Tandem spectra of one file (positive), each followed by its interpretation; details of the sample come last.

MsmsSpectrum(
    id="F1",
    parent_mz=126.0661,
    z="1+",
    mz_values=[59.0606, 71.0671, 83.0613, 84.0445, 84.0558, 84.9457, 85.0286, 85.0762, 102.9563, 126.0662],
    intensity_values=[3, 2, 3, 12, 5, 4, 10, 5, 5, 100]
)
C5H8N3O+; most likely C5H7N3O as [M+H]+. No structure assigned. It comes off at 11.7 min.

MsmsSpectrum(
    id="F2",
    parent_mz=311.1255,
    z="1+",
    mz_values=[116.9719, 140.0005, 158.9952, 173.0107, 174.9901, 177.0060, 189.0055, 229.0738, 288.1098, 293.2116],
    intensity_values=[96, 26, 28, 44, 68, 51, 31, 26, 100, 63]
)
Tentative composition C17H20NaO4+. This ion alone may not settle the call. Much of the strong signal is not assigned to this ion. It comes off at 5.9 min.

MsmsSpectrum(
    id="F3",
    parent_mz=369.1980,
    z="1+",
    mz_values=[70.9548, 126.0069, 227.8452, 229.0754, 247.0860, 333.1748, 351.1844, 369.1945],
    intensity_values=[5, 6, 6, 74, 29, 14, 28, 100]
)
Reads as metal adduct ion. It comes off at 4.5 min.

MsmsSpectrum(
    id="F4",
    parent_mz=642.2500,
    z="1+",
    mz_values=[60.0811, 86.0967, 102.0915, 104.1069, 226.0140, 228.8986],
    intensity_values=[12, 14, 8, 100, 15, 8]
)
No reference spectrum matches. No formula scored well. Fragments with one fitting formula: 104.1069 C5H14NO+, 102.0915 C5H12NO+, 86.0967 C5H12N+, 60.0811 C3H10N+. It comes off at 6.0 min.

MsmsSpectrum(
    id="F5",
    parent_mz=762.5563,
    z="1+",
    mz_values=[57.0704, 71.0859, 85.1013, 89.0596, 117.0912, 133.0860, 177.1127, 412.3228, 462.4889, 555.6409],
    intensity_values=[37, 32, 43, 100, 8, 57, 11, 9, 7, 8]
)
C37H80NO14+; most likely C37H76O14 as [M+NH4]+. No structure assigned. Likely class: Organooxygen compounds. It comes off at 6.6 min.
Possible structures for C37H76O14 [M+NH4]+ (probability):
  CCCCCCCCCCCOCCOCCOCCOCCOCCOCCOCCOCCOCCOCCOCCOCCOCCO, p=48%
  not listed, p=52%
Fragment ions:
  177.1127 C8H17O4+
  133.0860 C6H13O3+
  117.0912 C6H13O2+
  89.0596 C4H9O2+
  85.1013 C6H13+
  71.0859 C5H11+
  57.0704 C4H9+

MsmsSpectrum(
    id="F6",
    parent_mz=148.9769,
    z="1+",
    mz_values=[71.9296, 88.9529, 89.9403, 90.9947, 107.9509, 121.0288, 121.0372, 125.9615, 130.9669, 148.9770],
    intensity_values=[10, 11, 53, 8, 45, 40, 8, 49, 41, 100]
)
Reads as inorganic or metal-containing ion. It comes off at 5.1 min.

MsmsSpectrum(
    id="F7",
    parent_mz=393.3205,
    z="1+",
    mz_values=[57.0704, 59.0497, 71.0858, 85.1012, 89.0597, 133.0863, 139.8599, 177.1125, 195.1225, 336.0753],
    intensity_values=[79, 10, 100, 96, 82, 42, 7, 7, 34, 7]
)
Tentatively 2-[2-[2-[2-(2-undecoxyethoxy)ethoxy]ethoxy]ethoxy]ethanol, CCCCCCCCCCCOCCOCCOCCOCCOCCO or a related isomer (C21H44O6, [M+H]+). Likely class: Organooxygen compounds. It comes off at 6.7 min.
Possible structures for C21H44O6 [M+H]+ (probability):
  2-[2-[2-[2-(2-undecoxyethoxy)ethoxy]ethoxy]ethoxy]ethanol, CCCCCCCCCCCOCCOCCOCCOCCOCCO, p=69%
  not listed, p=31%
Fragment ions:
  195.1225 C8H19O5+
  85.1012 C6H13+
  71.0858 C5H11+
  59.0497 C3H7O+
  57.0704 C4H9+

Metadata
Mass spectrometer: Q Exactive
Preparation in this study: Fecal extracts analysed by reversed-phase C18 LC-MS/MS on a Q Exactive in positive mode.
Sample: run type: medium control
Study: ONR Primary - Rat - fecal
